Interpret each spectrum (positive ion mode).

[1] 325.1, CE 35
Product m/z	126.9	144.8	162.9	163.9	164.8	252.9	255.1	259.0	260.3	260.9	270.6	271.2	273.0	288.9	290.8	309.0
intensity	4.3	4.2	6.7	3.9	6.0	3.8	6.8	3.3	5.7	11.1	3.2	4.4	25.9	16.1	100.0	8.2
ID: Tentative composition C12H21O10+. This spectrum alone may not be enough to confirm it. Retention time: 744 s.

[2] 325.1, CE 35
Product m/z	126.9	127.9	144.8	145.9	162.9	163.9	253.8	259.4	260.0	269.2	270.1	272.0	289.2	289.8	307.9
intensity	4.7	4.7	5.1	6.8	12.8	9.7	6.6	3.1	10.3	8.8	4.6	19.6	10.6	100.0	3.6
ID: Tentative composition C12H21O10+. This spectrum alone may not be enough to confirm it. Retention time: 787 s.

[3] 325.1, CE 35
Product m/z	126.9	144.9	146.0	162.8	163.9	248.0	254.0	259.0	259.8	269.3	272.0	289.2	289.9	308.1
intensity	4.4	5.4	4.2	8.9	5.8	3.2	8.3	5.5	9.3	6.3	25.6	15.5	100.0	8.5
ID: Tentative composition C12H21O10+. This spectrum alone may not be enough to confirm it. Retention time: 760 s.

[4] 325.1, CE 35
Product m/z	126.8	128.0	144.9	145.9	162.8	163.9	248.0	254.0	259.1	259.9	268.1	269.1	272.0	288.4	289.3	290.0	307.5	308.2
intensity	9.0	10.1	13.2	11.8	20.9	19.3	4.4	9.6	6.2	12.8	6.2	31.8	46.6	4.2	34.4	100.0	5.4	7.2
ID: Tentative composition C12H21O10+. This spectrum alone may not be enough to confirm it. Retention time: 738 s.

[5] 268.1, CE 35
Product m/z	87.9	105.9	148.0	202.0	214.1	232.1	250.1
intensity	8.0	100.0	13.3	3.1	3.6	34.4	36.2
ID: Tentative composition C10H22NO7+. This spectrum alone may not be enough to confirm it. Retention time: 683 s.

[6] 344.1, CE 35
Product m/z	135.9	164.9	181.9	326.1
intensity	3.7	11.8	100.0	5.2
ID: Tentative composition C15H22NO8+. This spectrum alone may not be enough to confirm it. Retention time: 842 s.

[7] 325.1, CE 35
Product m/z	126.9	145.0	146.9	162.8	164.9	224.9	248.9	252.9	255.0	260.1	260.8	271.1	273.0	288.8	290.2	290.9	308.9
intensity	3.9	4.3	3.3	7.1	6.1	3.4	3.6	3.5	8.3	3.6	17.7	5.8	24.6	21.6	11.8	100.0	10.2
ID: Tentative composition C12H21O10+. This spectrum alone may not be enough to confirm it. Retention time: 747 s.

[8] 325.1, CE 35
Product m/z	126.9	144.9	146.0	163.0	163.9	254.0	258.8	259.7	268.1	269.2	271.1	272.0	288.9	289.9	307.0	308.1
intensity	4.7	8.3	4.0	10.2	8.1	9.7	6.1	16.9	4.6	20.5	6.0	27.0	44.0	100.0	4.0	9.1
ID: Tentative composition C12H21O10+. This spectrum alone may not be enough to confirm it. Retention time: 758 s.

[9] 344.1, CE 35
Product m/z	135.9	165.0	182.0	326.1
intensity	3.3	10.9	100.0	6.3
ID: Tentative composition C15H22NO8+. This spectrum alone may not be enough to confirm it. Retention time: 838 s.

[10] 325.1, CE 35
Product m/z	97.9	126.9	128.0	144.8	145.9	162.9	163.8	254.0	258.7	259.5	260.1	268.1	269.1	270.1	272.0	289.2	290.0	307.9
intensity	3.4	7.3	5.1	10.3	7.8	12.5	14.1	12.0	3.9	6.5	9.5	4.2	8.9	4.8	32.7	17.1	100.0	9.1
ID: Tentative composition C12H21O10+. This spectrum alone may not be enough to confirm it. Retention time: 785 s.

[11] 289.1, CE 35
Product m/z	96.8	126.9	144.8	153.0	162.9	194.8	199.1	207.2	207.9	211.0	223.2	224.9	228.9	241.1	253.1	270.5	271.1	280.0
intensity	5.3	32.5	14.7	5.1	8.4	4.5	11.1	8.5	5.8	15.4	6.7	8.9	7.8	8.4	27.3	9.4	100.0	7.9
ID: Tentative composition C12H17O8+. This spectrum alone may not be enough to confirm it. Retention time: 744 s.

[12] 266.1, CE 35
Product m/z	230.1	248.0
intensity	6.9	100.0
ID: Tentative composition C10H20NO7+. This spectrum alone may not be enough to confirm it. Retention time: 738 s.

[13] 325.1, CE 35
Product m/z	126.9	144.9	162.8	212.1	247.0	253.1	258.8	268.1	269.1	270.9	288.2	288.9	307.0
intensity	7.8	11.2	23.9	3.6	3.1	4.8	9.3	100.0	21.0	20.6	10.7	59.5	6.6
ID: Tentative composition C12H21O10+. This spectrum alone may not be enough to confirm it. Retention time: 807 s.

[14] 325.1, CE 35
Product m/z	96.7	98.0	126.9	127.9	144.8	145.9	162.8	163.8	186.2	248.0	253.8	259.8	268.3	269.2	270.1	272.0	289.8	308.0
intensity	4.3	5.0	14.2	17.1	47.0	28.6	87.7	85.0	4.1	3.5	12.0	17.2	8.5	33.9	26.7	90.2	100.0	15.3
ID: Tentative composition C12H21O10+. This spectrum alone may not be enough to confirm it. Retention time: 735 s.

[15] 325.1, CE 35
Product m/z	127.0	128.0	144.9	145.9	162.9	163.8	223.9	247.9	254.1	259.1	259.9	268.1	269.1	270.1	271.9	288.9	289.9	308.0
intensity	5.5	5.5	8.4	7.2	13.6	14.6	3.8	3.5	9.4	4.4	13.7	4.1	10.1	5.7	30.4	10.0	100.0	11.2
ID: Tentative composition C12H21O10+. This spectrum alone may not be enough to confirm it. Retention time: 790 s.

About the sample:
Listed for the study as a whole: Daucus carota, Capsicum annuum, Malus pumila, Brassica oleracea var. italica
Instrument: LTQ-FT (Thermo Fisher Scientific)
Sample metadata: tissue: fruit; isolate: KDRI2022_SE62_KP014; organism: Cucurbita maxima
Project: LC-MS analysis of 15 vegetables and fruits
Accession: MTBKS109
